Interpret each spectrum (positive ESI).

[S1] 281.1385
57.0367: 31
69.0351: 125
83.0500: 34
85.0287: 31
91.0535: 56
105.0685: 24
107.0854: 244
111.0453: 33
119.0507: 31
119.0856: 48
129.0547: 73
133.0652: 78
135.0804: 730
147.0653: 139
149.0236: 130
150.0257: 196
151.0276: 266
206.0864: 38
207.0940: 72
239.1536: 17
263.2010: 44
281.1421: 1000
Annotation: Neutral losses: C6H10O4 to 135.0804. By mass alone: 119.0856 C9H11+, 107.0854 C8H11+. No formula scored well. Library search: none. It comes off at 0.5 min.

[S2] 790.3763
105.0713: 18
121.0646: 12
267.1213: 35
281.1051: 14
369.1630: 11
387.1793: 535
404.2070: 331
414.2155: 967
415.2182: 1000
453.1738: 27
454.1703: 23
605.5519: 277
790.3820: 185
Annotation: Best ion formula, uncertain: C44H56NO12+. This ion alone may not settle the call. It comes off at 0.6 min.
Fragment ions: 790.3820 C44H56NO12+ (precursor); 415.2182 C17H35O11+; 404.2070 C22H30NO6+; 387.1793 C22H27O6+

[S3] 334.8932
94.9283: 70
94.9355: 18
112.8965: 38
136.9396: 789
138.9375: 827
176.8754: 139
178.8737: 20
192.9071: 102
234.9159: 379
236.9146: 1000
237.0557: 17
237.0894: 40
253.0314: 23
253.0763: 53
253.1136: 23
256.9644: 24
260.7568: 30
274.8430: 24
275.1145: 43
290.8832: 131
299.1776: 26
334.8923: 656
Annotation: Reads as inorganic or metal-containing ion. It comes off at 0.5 min.

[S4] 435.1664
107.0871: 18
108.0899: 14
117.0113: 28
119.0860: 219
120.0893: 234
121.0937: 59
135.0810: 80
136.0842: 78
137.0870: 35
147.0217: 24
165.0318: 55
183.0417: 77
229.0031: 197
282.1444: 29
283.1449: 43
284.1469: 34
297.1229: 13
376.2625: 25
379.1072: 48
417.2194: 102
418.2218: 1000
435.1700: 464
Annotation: By mass alone: 135.0810 C9H11O+, 119.0860 C9H11+. No formula scored well. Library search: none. It comes off at 0.6 min.

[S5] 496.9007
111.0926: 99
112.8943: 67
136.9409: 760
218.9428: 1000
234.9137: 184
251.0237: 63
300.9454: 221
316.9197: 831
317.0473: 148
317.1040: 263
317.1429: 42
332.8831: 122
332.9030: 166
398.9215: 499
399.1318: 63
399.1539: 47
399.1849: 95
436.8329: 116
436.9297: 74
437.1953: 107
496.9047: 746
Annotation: Reads as inorganic or metal-containing ion. It comes off at 0.5 min.

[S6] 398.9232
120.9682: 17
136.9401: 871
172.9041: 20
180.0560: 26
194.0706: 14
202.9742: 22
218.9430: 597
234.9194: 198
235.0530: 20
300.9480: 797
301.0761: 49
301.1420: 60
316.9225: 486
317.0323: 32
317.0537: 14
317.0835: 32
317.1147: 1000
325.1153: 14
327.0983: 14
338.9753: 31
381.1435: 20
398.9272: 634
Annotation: Reads as inorganic or metal-containing ion. It comes off at 0.5 min.

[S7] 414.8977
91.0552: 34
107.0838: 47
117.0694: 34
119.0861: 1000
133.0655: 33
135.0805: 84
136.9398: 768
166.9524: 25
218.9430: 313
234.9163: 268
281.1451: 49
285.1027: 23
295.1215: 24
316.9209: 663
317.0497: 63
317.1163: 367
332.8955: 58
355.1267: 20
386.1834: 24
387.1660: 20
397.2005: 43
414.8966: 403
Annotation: Reads as inorganic or metal-containing ion. It comes off at 0.5 min.

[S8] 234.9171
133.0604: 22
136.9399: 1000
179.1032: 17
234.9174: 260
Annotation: Reads as salt cluster ion (C2H6O6PK2+). This scan alone may not settle the call. It comes off at 0.5 min.

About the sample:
Run type: pooled QC
Data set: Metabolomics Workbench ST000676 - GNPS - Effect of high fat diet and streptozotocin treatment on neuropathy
